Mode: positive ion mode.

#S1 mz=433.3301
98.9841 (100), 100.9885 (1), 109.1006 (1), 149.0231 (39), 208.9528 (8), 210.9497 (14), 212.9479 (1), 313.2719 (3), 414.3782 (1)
Ion formula probably C27H45O4+. Much of the strong signal is not assigned to this ion. Observed at 61.8 min.

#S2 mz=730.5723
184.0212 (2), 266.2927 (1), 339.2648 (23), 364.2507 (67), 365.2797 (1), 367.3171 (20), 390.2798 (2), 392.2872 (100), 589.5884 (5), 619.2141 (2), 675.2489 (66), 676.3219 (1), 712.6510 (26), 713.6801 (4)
Ion formula probably C41H81NO7P+. Observed at 61.9 min.

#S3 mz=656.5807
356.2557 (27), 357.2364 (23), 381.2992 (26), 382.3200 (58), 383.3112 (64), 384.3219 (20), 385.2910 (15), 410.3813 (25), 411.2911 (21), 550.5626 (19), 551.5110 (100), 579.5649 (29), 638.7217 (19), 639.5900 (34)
Ion formula probably C39H78NO6+. Observed at 62.0 min.

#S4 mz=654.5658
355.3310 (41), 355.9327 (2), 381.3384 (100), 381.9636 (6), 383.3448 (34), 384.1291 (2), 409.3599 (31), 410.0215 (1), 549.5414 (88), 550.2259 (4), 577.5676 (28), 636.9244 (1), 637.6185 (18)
Ion formula C39H76NO6+; adduct and structure open. A better scan would help confirm this. Observed at 62.1 min.

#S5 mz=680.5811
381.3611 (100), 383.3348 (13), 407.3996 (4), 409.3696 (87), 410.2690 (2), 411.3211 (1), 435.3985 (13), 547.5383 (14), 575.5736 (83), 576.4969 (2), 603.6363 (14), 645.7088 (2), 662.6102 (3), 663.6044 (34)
Ion formula probably C41H78NO6+. Confidence 0.56. Observed at 62.4 min.
Peak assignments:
  575.5736 = C39H75O2+ (C2H3NO4 lost)

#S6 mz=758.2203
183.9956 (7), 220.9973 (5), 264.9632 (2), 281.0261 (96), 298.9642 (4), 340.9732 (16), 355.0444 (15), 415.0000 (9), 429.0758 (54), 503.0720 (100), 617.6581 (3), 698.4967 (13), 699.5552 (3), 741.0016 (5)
Likely siloxane background ion. A better scan would help confirm this. Confidence 0.93. Observed at 62.5 min.

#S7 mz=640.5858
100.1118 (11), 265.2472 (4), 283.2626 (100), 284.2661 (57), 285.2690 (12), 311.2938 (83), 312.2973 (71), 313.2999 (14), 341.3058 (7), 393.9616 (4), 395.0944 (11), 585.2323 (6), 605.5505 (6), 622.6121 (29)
Ion formula C39H78NO5+; adduct and structure open. A better scan would help confirm this. Observed at 62.5 min.

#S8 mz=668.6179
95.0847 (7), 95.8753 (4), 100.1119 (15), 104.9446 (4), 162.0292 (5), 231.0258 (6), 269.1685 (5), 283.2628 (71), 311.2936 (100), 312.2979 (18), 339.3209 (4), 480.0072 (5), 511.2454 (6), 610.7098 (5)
Ion formula probably C41H82NO5+. Observed at 62.7 min.
Peak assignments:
  311.2936 = C20H39O2+
  283.2628 = C18H35O2+
  95.0847 = C7H11+

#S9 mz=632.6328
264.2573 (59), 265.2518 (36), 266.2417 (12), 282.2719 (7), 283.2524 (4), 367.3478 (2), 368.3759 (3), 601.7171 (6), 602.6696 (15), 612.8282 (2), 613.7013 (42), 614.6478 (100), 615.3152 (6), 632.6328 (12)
Ion formula C42H82NO2+; adduct and structure open. A better scan would help confirm this. Much of the strong signal is not assigned to this ion. Observed at 62.8 min.

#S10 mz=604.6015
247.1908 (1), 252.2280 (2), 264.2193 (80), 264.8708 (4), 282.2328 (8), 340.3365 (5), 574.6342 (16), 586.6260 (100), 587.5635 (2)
Ion formula C40H78NO2+; adduct and structure open. A better scan would help confirm this. Much of the strong signal is not assigned to this ion. Observed at 63.0 min.

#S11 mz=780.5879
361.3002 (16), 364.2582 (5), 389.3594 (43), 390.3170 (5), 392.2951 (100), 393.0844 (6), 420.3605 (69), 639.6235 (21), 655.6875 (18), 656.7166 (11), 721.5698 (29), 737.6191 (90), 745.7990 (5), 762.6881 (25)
Ion formula probably C45H83NO7P+. Observed at 63.3 min.

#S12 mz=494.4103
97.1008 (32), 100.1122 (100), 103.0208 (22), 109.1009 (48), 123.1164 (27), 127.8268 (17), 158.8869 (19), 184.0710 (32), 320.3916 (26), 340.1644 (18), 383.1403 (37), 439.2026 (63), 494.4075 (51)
Fragments with one fitting formula: 123.1164 C9H15+, 109.1009 C8H13+, 100.1122 C6H14N+, 97.1008 C7H13+. Observed at 63.3 min.

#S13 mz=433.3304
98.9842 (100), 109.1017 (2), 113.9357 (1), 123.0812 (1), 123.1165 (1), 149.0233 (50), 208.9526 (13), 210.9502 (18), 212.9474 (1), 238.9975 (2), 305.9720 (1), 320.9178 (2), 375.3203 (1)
Ion formula probably C27H45O4+. Much of the strong signal is not assigned to this ion. Observed at 63.9 min.

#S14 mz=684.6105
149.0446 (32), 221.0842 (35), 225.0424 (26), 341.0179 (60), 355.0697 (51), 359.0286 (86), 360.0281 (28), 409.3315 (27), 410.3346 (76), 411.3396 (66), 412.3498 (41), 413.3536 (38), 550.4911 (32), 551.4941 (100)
Not annotated. Observed at 64.0 min.

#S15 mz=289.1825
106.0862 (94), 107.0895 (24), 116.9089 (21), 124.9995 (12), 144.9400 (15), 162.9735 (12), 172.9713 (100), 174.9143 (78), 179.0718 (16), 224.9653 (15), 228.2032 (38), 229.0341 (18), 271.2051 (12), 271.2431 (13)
Unknown. Observed at 64.1 min.

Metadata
Organism: Mus musculus
Instrument: LTQ Orbitrap Velos Pro
Preparation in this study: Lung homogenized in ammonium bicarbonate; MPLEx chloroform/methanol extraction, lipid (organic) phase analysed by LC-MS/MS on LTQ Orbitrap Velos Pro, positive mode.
This injection: time: 1 days; material: lung; method: lipidomics LC-MS/MS positive mode, LTQ Orbitrap Velos Pro
Dataset: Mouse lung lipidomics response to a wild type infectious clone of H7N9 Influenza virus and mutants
